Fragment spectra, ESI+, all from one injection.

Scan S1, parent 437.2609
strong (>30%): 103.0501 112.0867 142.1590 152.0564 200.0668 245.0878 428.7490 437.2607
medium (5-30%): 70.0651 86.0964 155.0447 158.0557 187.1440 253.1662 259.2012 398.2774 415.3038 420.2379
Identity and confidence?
Low-mass fragments fit 155.0447 C6H7N2O3+, 142.1590 C9H20N+, 112.0867 C5H10N3+, 103.0501 C3H7N2O2+, 86.0964 C5H12N+, 70.0651 C4H8N+. Retention time: 7.8 min.

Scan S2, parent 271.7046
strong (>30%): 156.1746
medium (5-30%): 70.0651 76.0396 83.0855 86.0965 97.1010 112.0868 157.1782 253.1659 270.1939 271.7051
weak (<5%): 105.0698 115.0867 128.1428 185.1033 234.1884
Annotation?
Low-mass fragments fit 70.0651 C4H8N+. Retention time: 7.8 min.

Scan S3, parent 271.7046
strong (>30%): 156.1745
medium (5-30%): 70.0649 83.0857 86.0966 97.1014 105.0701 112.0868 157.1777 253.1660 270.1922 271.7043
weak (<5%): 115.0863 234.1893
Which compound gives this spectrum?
Low-mass fragments fit 70.0649 C4H8N+. Retention time: 7.9 min.

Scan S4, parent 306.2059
strong (>30%): 105.0699 [C8H9+] 192.1013 [C11H14NO2+]
medium (5-30%): 306.2061 [C18H28NO3+ (precursor)]
Annotation?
C18H28NO3+; most likely C18H27NO3 as [M+H]+. No structure assigned. Class: Carboxylic acids and derivatives. Confidence 0.87. Retention time: 7.9 min.

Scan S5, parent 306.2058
strong (>30%): 105.0696 [C8H9+] 192.1017 [C11H14NO2+]
medium (5-30%): 306.2060 [C18H28NO3+ (precursor)]
Annotation?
C18H28NO3+; most likely C18H27NO3 as [M+H]+. No structure assigned. Confidence 0.89. Retention time: 8.1 min.

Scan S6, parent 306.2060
strong (>30%): 105.0698 [C8H9+] 192.1016 [C11H14NO2+]
medium (5-30%): 306.2057 [C18H28NO3+ (precursor)]
Which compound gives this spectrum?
C18H28NO3+; most likely C18H27NO3 as [M+H]+. No structure assigned. Class: Carboxylic acids and derivatives. Confidence 0.87. Retention time: 8.2 min.

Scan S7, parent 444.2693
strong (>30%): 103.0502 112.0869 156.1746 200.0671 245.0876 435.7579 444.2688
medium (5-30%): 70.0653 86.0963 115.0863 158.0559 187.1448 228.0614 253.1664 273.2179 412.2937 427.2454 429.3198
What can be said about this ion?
Low-mass fragments fit 156.1746 C10H22N+, 115.0863 C5H11N2O+, 112.0869 C5H10N3+, 103.0502 C3H7N2O2+, 86.0963 C5H12N+, 70.0653 C4H8N+. Retention time: 8.2 min.

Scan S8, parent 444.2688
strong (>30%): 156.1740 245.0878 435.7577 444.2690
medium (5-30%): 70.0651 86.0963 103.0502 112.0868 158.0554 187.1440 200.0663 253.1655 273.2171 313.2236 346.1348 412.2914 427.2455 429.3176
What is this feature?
Low-mass fragments fit 156.1740 C10H22N+, 112.0868 C5H10N3+, 103.0502 C3H7N2O2+, 86.0963 C5H12N+, 70.0651 C4H8N+. Retention time: 8.2 min.

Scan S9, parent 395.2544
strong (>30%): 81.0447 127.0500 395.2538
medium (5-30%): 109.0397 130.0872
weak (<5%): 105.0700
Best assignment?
Formula candidates: C21H35N2O5+ (score 0.57, explains 88%). If right, neutral C21H34N2O5, [M+H]+. Under C21H35N2O5+: fragment formulas: 127.0500 C5H7N2O2+, 109.0397 C5H5N2O+, 105.0700 C8H9+, 81.0447 C4H5N2+. Retention time: 8.2 min.

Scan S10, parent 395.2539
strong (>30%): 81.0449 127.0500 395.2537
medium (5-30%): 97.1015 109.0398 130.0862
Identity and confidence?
Formula candidates: C21H35N2O5+ (score 0.84, explains 100%). If right, neutral C21H34N2O5, [M+H]+. Under C21H35N2O5+: assigned ions: 130.0862 C6H12NO2+, 127.0500 C5H7N2O2+, 109.0398 C5H5N2O+, 97.1015 C7H13+, 81.0449 C4H5N2+. Retention time: 8.2 min.

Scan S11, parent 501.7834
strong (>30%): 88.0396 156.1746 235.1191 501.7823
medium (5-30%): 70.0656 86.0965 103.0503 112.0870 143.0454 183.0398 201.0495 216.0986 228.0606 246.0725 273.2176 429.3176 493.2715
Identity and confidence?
Low-mass fragments fit 156.1746 C10H22N+, 143.0454 C5H7N2O3+, 112.0870 C5H10N3+, 103.0503 C3H7N2O2+, 88.0396 C3H6NO2+, 86.0965 C5H12N+, 70.0656 C4H8N+. Retention time: 8.4 min.

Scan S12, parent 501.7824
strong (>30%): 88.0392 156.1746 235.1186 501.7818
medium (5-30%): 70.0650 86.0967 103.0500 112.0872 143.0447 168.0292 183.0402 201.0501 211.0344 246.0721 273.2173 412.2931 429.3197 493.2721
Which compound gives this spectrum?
Low-mass fragments fit 156.1746 C10H22N+, 143.0447 C5H7N2O3+, 103.0500 C3H7N2O2+, 88.0392 C3H6NO2+, 86.0967 C5H12N+, 70.0650 C4H8N+. Retention time: 8.4 min.

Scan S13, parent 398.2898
strong (>30%): 398.2893 [C22H40NO5+ (precursor)]
medium (5-30%): 84.0810 [C5H10N+] 95.0862 [C7H11+] 105.0699 [C8H9+] 127.0505 130.0861 [C6H12NO2+] 270.1696 [C14H24NO4+] 396.2572
weak (<5%): 81.0447 310.2744 [C19H36NO2+ loss of C3H4O3]
Annotation?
C22H40NO5+; most likely C22H39NO5 as [M+H]+. No structure assigned. Class: Carboxylic acids and derivatives. Confidence 0.82. Retention time: 8.4 min.

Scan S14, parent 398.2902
strong (>30%): 130.0862 [C6H12NO2+] 398.2903 [C22H40NO5+ (precursor)]
medium (5-30%): 81.0452 84.0808 [C5H10N+] 88.0398 [C3H6NO2+] 96.0811 [C6H10N+] 105.0694 [C8H9+] 113.0961 [C7H13O+] 224.1645 [C13H22NO2+] 270.1698 [C14H24NO4+] 310.2746 [C19H36NO2+ loss of C3H4O3] 396.2571
weak (<5%): 150.0918 [C9H12NO+] 210.1120 [C11H16NO3+]
Which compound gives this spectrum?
C22H40NO5+; most likely C22H39NO5 as [M+H]+. No structure assigned. Class: Carboxylic acids and derivatives. Confidence 0.84. Retention time: 8.4 min.

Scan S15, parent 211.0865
strong (>30%): 169.0761 [C11H9N2+ loss of C2H2O] 193.0759 [C13H9N2+ loss of H2O] 211.0867 [C13H11N2O+ (precursor)]
medium (5-30%): 167.0603 [C11H7N2+ loss of C2H4O]
weak (<5%): 115.0542 [C9H7+ loss of C4H4N2O]
What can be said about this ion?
Likely 1-acetyl beta carboline, CC(=O)c1nccc2c1[nH]c1ccccc12 (C13H10N2O, [M+H]+). Confidence 0.74. Retention time: 8.6 min.
Possible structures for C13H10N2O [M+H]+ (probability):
- 1-acetyl beta carboline, CC(=O)c1nccc2c1[nH]c1ccccc12, p=0.74
- 1-(3H-benzo[e]benzimidazol-2-yl)ethanone, CC(=O)c1nc2c(ccc3ccccc32)[nH]1, p=0.05
- other, p=0.21

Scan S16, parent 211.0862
strong (>30%): 169.0758 [C11H9N2+ loss of C2H2O] 193.0756 [C13H9N2+ loss of H2O] 211.0862 [C13H11N2O+ (precursor)]
medium (5-30%): 167.0602 [C11H7N2+ loss of C2H4O]
weak (<5%): 115.0544 [C9H7+ loss of C4H4N2O]
Which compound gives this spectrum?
Likely 1-acetyl beta carboline, CC(=O)c1nccc2c1[nH]c1ccccc12 (C13H10N2O, [M+H]+). Confidence 0.74. Retention time: 8.7 min.
Possible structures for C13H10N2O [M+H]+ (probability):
- 1-acetyl beta carboline, CC(=O)c1nccc2c1[nH]c1ccccc12, p=0.74
- 1-(3H-benzo[e]benzimidazol-2-yl)ethanone, CC(=O)c1nc2c(ccc3ccccc32)[nH]1, p=0.05
- other, p=0.21

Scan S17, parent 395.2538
strong (>30%): 81.0448 [C4H5N2+] 127.0500 [C5H7N2O2+] 395.2531 [C21H35N2O5+ (precursor)]
medium (5-30%): 85.1014 [C6H13+] 105.0700 [C8H9+] 113.0962 [C7H13O+]
weak (<5%): 130.0862 [C6H12NO2+] 152.1426 [C10H18N+]
What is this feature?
Ion formula probably C21H35N2O5+. Confidence 0.76. Retention time: 8.7 min.

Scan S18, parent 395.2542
strong (>30%): 81.0446 [C4H5N2+] 127.0498 [C5H7N2O2+] 395.2535 [C21H35N2O5+ (precursor)]
medium (5-30%): 85.1012 [C6H13+] 105.0700 [C8H9+] 113.0960 [C7H13O+] 233.2013 [C15H25N2+]
weak (<5%): 95.0856
Annotation?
Ion formula probably C21H35N2O5+. Confidence 0.76. Retention time: 8.7 min.

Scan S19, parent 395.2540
strong (>30%): 81.0447 [C4H5N2+] 127.0499 [C5H7N2O2+] 395.2533 [C21H35N2O5+ (precursor)]
medium (5-30%): 85.1015 [C6H13+] 113.0960 [C7H13O+] 233.2004 [C15H25N2+]
weak (<5%): 95.0857 105.0696 [C8H9+]
What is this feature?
Ion formula probably C21H35N2O5+. Confidence 0.76. Retention time: 8.8 min.

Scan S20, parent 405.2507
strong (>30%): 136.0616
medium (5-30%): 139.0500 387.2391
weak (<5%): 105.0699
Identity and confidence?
Ion formula probably C21H33N4O4+. This scan alone may not settle the call. Retention time: 9.1 min.

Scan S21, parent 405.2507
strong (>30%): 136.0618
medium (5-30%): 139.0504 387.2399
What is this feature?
Ion formula probably C21H33N4O4+. This scan alone may not settle the call. Retention time: 9.2 min.

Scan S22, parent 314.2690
strong (>30%): 100.1123 [C6H14N+]
medium (5-30%): 114.1278 [C7H16N+] 186.1492 [C10H20NO2+] 314.2693 [C18H36NO3+ (precursor)]
Best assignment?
C18H36NO3+; most likely C18H35NO3 as [M+H]+. No structure assigned. Confidence 0.83. Retention time: 9.2 min.

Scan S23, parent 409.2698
strong (>30%): 81.0448 [C4H5N2+] 127.0500 [C5H7N2O2+] 139.0502 [C6H7N2O2+] 407.2543 409.2693 [C22H37N2O5+ (precursor)]
medium (5-30%): 85.1009 [C6H13+] 105.0698 [C8H9+] 110.0716 121.0393 [C6H5N2O+] 137.0459 247.2175 [C16H27N2+]
weak (<5%): 93.0696 [C7H9+] 95.0854 [C7H11+] 130.0854 [C6H12NO2+]
What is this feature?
Ion formula probably C22H37N2O5+. Another ion of the same compound would help confirm this. Confidence 0.62. Retention time: 9.3 min.

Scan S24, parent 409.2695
strong (>30%): 81.0446 [C4H5N2+] 127.0502 [C5H7N2O2+] 139.0501 [C6H7N2O2+] 407.2540 409.2688 [C22H37N2O5+ (precursor)]
medium (5-30%): 83.0857 [C6H11+] 121.0396 [C6H5N2O+] 137.0457 247.2166 [C16H27N2+]
weak (<5%): 95.0855 105.0699 [C8H9+] 110.0710
What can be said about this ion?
Ion formula probably C22H37N2O5+. Another ion of the same compound would help confirm this. Confidence 0.59. Retention time: 9.3 min.

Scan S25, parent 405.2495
strong (>30%): 137.0456 [C5H5N4O+] 405.2490 [C21H33N4O4+ (precursor)]
medium (5-30%): 138.0483 387.2385 [C21H31N4O3+ loss of H2O]
weak (<5%): 105.0697
What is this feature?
C21H33N4O4+; most likely C21H32N4O4 as [M+H]+. No structure assigned. Confidence 0.80. Retention time: 9.5 min.
Possible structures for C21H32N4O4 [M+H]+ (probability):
- O=C(O)CCCCCCCCCCCCCCC(=O)n1cnc2c(=O)[nH]cnc21 (in silico), p=0.07
- CCCCCCC(C(=O)CCCCCCCC(=O)O)n1cnc2c(=O)[nH]cnc21 (in silico), p=0.03
- other, p=0.90

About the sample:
Source: Pseudoalteromonas
Instrument: impact II
Extract: Wet
Strain: DL2-H3
Medium: agar
Dataset: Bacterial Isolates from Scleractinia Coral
